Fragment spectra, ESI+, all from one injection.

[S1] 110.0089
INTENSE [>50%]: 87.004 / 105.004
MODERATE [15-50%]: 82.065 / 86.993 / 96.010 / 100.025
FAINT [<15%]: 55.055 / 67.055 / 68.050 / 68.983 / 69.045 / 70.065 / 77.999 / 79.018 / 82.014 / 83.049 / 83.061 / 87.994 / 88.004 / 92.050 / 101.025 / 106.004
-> Reads as magnesium adduct ion (MgC3H4NO2+). Retention time: 561 s.

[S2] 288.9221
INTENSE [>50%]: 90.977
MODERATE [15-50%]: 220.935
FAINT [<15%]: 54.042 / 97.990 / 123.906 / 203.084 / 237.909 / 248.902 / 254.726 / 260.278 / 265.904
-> Likely inorganic or metal-containing ion. Retention time: 563 s.

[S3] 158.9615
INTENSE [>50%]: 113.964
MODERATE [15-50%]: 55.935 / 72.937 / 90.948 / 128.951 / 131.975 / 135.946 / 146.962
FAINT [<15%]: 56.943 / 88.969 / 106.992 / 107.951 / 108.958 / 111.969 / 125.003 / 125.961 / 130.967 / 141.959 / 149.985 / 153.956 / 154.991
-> Likely inorganic or metal-containing ion. Retention time: 555 s.

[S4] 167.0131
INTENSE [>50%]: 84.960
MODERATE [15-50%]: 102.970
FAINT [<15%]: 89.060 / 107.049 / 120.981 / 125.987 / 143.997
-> Likely inorganic or metal-containing ion. Retention time: 556 s.

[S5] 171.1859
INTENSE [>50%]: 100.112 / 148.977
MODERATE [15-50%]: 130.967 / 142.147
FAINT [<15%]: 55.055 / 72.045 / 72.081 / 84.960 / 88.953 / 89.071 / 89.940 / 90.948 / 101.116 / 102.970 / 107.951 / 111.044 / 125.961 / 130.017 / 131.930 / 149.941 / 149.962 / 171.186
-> Likely formula C10H22N2 ([M+H]+, ion C10H23N2+). Much of the strong signal is not assigned to this ion. Retention time: 555 s.

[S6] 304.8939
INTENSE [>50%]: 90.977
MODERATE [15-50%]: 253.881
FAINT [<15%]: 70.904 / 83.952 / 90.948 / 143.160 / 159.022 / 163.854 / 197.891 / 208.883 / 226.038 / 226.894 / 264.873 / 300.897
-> Likely inorganic or metal-containing ion. Retention time: 560 s.

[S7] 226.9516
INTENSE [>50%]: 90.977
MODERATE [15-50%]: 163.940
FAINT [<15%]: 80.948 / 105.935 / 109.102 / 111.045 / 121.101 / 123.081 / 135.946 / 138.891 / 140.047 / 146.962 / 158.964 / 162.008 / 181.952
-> Likely inorganic or metal-containing ion. Retention time: 559 s.

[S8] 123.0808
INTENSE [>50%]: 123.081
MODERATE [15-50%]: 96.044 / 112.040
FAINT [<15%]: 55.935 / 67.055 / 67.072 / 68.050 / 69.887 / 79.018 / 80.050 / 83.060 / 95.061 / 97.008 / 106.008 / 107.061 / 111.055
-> The ion is C8H11O+. A better scan would help confirm this. Retention time: 560 s.

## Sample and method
Species: Homo sapiens
MS platform: Q Exactive
Material: serum
Study: U19 T1000 Serum Untargeted Metabolomics
Repository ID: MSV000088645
